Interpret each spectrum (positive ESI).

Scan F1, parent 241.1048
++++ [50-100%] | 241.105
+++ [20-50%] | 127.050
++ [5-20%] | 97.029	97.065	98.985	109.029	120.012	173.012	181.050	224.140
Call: By mass alone: 97.065 C6H9O+. RT 0.5 min.

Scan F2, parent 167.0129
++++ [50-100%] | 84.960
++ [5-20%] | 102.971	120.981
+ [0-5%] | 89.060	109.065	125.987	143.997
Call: Likely inorganic or metal-containing ion. Estimated probability 0.80. RT 0.4 min.

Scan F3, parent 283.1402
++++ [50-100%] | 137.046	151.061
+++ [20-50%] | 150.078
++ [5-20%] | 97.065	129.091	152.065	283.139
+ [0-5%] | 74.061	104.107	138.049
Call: C12H19N4O4+; most likely C12H18N4O4 as [M+H]+. No structure assigned. Likely class: Carboxylic acids and derivatives. A better scan would help confirm this. Estimated probability 0.87. RT 0.5 min.
Annotated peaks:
283.139 C12H19N4O4+ precursor
151.061 C6H7N4O+ loss of C6H12O3
150.078 C5H12NO4+ loss of C7H7N3
137.046 C5H5N4O+ loss of C7H14O3
129.091 C7H13O2+ loss of C5H6N4O2
104.107 C5H14NO+ loss of C7H5N3O3
97.065 C6H9O+ loss of C6H10N4O3
74.061 C3H8NO+
Structure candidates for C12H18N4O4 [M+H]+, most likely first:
N=C(N)NCCCC(C(=O)O)n1c(C=O)ccc1CO (in silico): 0.12
NC(N)=NCCCC(N=Cc1ccc(CO)o1)C(=O)O: 0.08
other: 0.80

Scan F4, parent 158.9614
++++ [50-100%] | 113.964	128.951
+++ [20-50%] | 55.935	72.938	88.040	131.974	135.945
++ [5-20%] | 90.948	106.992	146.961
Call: Likely inorganic or metal-containing ion. Estimated probability 0.80. RT 0.4 min.

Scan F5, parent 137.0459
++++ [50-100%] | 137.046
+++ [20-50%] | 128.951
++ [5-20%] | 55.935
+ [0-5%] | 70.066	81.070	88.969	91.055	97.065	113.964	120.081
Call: Ion formula probably C5H5N4O+. A better scan would help confirm this. RT 0.5 min.

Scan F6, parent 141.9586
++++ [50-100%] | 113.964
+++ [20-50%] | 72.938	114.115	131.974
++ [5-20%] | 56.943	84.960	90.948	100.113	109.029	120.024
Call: Likely inorganic or metal-containing ion. Estimated probability 0.80. RT 0.5 min.

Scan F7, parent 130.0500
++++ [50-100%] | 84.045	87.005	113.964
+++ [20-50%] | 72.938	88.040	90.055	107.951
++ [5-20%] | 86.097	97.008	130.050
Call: The ion is C5H8NO3+. Possibly formed in the source. Much of the strong signal is not assigned to this ion. RT 0.4 min.

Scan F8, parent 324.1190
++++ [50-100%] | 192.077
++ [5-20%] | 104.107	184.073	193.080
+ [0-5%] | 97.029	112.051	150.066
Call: C14H18N3O6+; most likely C14H17N3O6 as [M+H]+. No structure assigned. A better scan would help confirm this. Estimated probability 0.84. RT 0.5 min.
Annotated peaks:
192.077 C9H10N3O2+ loss of C5H8O4
150.066 C7H8N3O+ loss of C7H10O5
Structure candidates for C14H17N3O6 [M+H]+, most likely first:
C#CCCC(=O)Nc1ccn(C2OC(CO)C(O)C2O)c(=O)n1 (in silico): 0.15
other: 0.85

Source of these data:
Organism or sample type: Homo sapiens
Acquired on: Q Exactive
Study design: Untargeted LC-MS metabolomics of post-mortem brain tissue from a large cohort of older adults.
Run details: material: brain tissue
Dataset: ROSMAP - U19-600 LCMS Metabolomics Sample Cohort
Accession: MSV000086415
